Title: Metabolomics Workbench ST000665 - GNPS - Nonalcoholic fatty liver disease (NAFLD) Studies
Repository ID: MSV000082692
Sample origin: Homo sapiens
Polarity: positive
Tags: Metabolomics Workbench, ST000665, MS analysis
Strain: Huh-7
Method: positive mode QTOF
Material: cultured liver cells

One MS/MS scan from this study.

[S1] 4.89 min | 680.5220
STRONG [over 33%]: 184.0732 [C5H15NO4P+]	680.5190 [C36H75NO8P+ precursor]. MEDIUM [8 to 33%]: 59.0620. WEAK [up to 8%]: 86.0988	486.3599	607.3933	663.4686	678.2127.
Result: Ion C36H75NO8P+, likely [M+H]+ of C36H74NO8P; structure open. Class: Glycerophospholipids. (p = 0.71)
